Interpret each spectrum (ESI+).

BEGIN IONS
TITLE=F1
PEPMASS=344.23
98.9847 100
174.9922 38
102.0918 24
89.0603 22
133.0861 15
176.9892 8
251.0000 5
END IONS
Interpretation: Low-mass fragments fit 102.0918 C5H12NO+, 89.0603 C4H9O2+. Retention time: 4.7 min.

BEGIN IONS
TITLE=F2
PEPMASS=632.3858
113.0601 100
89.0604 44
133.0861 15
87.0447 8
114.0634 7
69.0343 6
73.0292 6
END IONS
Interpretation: Low-mass fragments fit 113.0601 C6H9O2+, 89.0604 C4H9O2+, 87.0447 C4H7O2+, 73.0292 C3H5O2+, 69.0343 C4H5O+. Retention time: 4.7 min.

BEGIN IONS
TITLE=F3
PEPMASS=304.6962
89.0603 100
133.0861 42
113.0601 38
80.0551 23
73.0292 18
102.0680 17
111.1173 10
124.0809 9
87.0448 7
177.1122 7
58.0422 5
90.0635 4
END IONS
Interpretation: Low-mass fragments fit 89.0603 C4H9O2+, 87.0448 C4H7O2+, 73.0292 C3H5O2+. Retention time: 4.7 min.

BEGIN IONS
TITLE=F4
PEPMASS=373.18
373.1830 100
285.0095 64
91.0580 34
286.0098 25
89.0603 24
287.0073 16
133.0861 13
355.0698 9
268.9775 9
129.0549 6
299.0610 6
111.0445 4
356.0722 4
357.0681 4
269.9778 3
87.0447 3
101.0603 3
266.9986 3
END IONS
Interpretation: Low-mass fragments fit 129.0549 C6H9O3+, 111.0445 C6H7O2+, 89.0603 C4H9O2+. Retention time: 4.7 min.

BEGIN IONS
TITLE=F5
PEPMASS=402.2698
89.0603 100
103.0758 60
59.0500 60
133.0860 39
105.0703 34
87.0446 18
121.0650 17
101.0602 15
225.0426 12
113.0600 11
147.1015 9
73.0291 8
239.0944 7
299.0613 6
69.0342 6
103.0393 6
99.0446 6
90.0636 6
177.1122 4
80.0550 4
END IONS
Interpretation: Low-mass fragments fit 121.0650 C8H9O+, 113.0600 C6H9O2+, 105.0703 C8H9+, 103.0758 C5H11O2+, 103.0393 C4H7O3+, 101.0602 C5H9O2+, 99.0446 C5H7O2+, 89.0603 C4H9O2+, 87.0446 C4H7O2+, 73.0291 C3H5O2+, 69.0342 C4H5O+, 59.0500 C3H7O+. Retention time: 4.7 min.

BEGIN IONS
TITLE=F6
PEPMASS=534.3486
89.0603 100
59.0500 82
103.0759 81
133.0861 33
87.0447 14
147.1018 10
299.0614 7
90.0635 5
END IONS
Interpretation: Low-mass fragments fit 103.0759 C5H11O2+, 89.0603 C4H9O2+, 87.0447 C4H7O2+, 59.0500 C3H7O+. Retention time: 4.7 min.

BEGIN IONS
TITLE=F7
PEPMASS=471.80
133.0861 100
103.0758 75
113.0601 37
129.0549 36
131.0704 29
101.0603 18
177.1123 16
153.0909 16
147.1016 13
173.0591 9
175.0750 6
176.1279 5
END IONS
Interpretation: Low-mass fragments fit 129.0549 C6H9O3+, 113.0601 C6H9O2+, 103.0758 C5H11O2+, 101.0603 C5H9O2+. Retention time: 4.7 min.

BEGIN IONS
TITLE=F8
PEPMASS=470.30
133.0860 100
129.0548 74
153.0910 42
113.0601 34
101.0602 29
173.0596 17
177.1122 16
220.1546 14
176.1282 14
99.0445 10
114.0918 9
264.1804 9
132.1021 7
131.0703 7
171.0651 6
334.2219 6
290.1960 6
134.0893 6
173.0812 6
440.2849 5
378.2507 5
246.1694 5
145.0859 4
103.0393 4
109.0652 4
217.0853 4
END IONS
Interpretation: Low-mass fragments fit 114.0918 C6H12NO+, 113.0601 C6H9O2+, 101.0602 C5H9O2+, 99.0445 C5H7O2+. Retention time: 4.7 min.

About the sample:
Source: Theonella swinhoei
Instrument: Q Exactive
Preparation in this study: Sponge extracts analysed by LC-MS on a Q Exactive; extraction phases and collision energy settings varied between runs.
Title: Theonella swinhoei (white chemotype)
